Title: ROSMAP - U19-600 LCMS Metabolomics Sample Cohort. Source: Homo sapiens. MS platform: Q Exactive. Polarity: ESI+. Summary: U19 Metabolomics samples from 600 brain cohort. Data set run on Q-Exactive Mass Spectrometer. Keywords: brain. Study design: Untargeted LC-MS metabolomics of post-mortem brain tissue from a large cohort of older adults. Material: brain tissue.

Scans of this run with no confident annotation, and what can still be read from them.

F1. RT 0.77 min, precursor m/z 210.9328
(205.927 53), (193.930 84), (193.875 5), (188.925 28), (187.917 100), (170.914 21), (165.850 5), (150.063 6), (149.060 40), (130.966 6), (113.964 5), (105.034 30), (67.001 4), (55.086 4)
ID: Likely inorganic or metal-containing ion.

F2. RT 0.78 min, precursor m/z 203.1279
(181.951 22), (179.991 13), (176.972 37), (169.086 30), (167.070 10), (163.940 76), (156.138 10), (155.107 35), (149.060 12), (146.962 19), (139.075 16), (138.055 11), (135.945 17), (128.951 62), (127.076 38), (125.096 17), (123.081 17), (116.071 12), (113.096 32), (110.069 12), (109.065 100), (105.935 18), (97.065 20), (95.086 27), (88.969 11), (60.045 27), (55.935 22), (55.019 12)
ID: C10H19O4+; most likely C10H18O4 as [M+H]+. No structure assigned. Much of the strong signal is not assigned to this ion.

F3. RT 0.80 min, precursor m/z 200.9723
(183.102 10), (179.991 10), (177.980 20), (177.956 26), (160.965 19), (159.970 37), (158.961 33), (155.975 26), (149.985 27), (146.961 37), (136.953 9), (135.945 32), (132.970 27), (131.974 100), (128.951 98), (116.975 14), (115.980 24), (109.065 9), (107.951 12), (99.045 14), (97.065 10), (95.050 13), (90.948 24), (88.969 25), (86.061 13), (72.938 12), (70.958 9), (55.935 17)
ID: Reads as iron adduct ion (FeC5H7NO4+).

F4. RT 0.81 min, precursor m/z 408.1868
(229.107 9) "C11H17O5+", (212.100 2), (211.096 12) "C11H15O4+", (194.089 1), (193.086 5) "C11H13O3+", (181.086 3), (168.074 11), (167.070 100) "C9H11O3+", (149.060 1), (85.029 2)
ID: [M+NH4]+ of C17H26O10; a weak lead is COc1cc(CC(O)CO)cc(OC)c1OC1OC(CO)C(O)C(O)C1O or something close to it.
Chance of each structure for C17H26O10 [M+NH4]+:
  COc1cc(CC(O)CO)cc(OC)c1OC1OC(CO)C(O)C(O)C1O 53%
  Todatriol glucoside, COc1cc(CC(O)COC2OC(CO)C(O)C(O)C2O)cc(O)c1OC 10%
  COc1cc(CC(O)COC2OC(CO)C(O)C(O)C2O)cc(OC)c1O 6%
  not listed 31%

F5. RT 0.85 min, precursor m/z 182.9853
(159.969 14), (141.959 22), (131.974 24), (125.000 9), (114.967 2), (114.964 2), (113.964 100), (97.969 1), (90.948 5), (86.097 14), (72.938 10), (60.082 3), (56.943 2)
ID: Likely inorganic or metal-containing ion.

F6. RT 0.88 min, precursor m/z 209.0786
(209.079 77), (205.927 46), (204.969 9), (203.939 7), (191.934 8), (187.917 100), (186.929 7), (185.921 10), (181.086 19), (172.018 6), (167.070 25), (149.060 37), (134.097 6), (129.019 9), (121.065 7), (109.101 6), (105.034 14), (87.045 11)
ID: The ion is C9H14NaO4+. This ion alone may not settle the call.

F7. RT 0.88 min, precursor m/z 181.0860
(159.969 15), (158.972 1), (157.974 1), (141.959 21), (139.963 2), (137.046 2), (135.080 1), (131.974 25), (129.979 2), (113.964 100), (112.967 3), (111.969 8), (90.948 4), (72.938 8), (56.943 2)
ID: Best ion formula, uncertain: C10H13O3+. Much of the strong signal is not assigned to this ion.

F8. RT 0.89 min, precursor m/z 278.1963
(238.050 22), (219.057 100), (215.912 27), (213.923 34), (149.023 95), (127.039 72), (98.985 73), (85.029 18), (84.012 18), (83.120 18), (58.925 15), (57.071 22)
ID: Best ion formula, uncertain: C13H28NO5+. The call may need more than this one scan. Much of the strong signal is not assigned to this ion.

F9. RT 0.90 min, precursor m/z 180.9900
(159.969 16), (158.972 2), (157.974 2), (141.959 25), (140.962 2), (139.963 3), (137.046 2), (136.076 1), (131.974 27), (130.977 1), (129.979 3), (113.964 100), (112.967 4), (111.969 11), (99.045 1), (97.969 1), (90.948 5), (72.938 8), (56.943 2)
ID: Likely inorganic or metal-containing ion.

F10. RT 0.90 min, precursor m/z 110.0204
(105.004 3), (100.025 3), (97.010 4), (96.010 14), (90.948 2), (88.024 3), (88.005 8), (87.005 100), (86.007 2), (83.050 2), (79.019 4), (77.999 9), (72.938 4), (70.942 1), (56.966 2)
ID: Reads as magnesium adduct ion (MgC2H4N3O+). This scan alone may not settle the call.

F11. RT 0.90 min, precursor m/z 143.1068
(143.107 19) "C8H15O2+ (precursor)", (126.100 4), (125.096 43) "C8H13O+ (H2O lost)", (121.966 7), (120.024 10), (114.115 11), (108.089 6), (107.086 66) "C8H11+ (2 H2O lost)", (102.971 7), (100.113 6), (97.102 25) "C7H13+ (CH2O2 lost)", (86.069 4), (85.065 56) "C5H9O+ (C3H6O lost)", (84.960 37), (83.086 13) "C6H11+ (C2H4O2 lost)", (83.050 10) "C5H7O+ (C3H8O lost)", (81.070 6) "C6H9+ (C2H6O2 lost)", (79.055 4) "C6H7+ (C2H8O2 lost)", (79.019 6), (73.065 15) "C4H9O+ (C4H6O lost)", (72.053 5), (71.050 100) "C4H7O+ (C4H8O lost)", (69.071 4), (69.034 9) "C4H5O+ (C4H10O lost)", (67.055 5) "C5H7+ (C3H8O2 lost)", (59.050 3), (57.071 12) "C4H9+ (C4H6O2 lost)", (55.055 15) "C4H7+ (C4H8O2 lost)"
ID: C8H15O2+; most likely C8H14O2 as [M+H]+. No structure assigned.

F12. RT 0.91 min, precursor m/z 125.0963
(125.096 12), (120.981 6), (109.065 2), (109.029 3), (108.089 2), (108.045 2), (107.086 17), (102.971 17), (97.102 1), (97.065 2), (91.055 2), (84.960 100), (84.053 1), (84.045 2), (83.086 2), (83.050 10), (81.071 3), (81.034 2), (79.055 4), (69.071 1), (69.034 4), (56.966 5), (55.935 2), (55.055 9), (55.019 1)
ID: C8H13O+; most likely C8H12O as [M+H]+. No structure assigned. Much of the strong signal is not assigned to this ion.

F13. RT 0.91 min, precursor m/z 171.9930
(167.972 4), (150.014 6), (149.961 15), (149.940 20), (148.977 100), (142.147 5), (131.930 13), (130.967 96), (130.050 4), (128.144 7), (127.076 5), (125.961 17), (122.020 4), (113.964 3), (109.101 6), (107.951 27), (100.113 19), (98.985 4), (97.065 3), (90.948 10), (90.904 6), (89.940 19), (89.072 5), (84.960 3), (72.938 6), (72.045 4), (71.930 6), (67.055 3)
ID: Likely inorganic or metal-containing ion.

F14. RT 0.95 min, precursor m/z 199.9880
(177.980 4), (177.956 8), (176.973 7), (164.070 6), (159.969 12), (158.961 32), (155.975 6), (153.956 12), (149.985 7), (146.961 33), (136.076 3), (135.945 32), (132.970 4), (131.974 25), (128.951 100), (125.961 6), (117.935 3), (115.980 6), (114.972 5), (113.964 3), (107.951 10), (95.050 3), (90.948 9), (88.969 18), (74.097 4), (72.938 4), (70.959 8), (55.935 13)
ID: Likely inorganic or metal-containing ion.

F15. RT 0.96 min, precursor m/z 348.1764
(283.129 2), (243.134 9) "C11H19N2O4+", (218.086 5), (217.082 65) "C8H13N2O5+", (199.071 3), (197.128 5) "C10H17N2O2+", (190.091 8), (189.087 100) "C7H13N2O4+", (172.080 2), (172.060 5) "C7H10NO4+", (171.076 29) "C7H11N2O3+", (170.045 2), (155.053 3), (154.050 33) "C7H8NO3+", (153.066 3), (144.066 10) "C6H10NO3+", (136.062 6) "C4H10NO4+", (132.102 14) "C6H14NO2+", (127.058 3), (126.055 41) "C6H8NO2+", (105.066 2), (102.055 12) "C4H8NO2+", (98.061 3), (87.056 6) "C3H7N2O+", (86.097 16) "C5H12N+", (85.029 4), (84.045 4) "C4H6NO+", (60.045 24) "C2H6NO+"
ID: [M+H]+ of C14H25N3O7; a weak lead is Ser-Glu-Ile, CCC(C)C(NC(=O)C(CCC(=O)O)NC(=O)C(N)CO)C(=O)O or something close to it. Likely class: Carboxylic acids and derivatives.
Chance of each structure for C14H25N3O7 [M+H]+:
  Ser-Glu-Leu, CC(C)CC(NC(=O)C(CCC(=O)O)NC(=O)C(N)CO)C(=O)O 24%
  Ser-Glu-Ile, CCC(C)C(NC(=O)C(CCC(=O)O)NC(=O)C(N)CO)C(=O)O 7%
  not listed 69%

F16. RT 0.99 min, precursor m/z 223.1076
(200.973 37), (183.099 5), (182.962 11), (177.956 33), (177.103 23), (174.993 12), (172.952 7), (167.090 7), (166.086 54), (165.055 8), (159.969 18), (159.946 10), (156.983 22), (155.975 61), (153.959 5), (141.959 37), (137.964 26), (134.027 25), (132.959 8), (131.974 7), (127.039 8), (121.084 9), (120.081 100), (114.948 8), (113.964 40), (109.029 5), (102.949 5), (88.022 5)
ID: Likely Glycyl-phenylalanine, NCC(=O)NC(Cc1ccccc1)C(=O)O or a close isomer (C11H14N2O3, [M+H]+). Much of the strong signal is not assigned to this ion.

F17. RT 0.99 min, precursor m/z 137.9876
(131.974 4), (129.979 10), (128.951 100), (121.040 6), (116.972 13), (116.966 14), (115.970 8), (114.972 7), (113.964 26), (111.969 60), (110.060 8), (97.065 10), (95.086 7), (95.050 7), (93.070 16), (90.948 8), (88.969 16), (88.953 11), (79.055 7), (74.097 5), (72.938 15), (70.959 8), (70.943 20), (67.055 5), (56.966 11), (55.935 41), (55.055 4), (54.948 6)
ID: Likely inorganic or metal-containing ion.

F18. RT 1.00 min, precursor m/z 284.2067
(284.207 2) "C12H30NO6+ (precursor)", (263.898 1), (240.152 12), (239.149 100) "C10H23O6+ (C2H7N lost)", (230.867 1), (195.123 4), (177.112 7), (166.917 1), (151.097 5) "C6H15O4+", (134.090 3), (133.086 53) "C6H13O3+", (111.021 1), (90.064 4), (89.060 75) "C4H9O2+", (57.071 1)
ID: [M+NH4]+ of C12H26O6; best candidate, uncertain: 3,6,9,12,15-Pentaoxaheptadecan-1-ol, CCOCCOCCOCCOCCOCCO. Likely class: Organooxygen compounds.
Chance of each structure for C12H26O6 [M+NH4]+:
  3,6,9,12,15-Pentaoxaheptadecan-1-ol, CCOCCOCCOCCOCCOCCO 55%
  not listed 45%

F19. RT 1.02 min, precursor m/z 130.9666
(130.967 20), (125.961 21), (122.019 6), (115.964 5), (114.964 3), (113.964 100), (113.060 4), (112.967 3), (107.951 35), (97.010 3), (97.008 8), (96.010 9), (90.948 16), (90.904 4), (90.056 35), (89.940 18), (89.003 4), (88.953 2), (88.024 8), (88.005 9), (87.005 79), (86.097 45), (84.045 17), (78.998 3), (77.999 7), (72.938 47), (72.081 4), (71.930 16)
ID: Reads as iron adduct ion (FeC2H5NO2+).
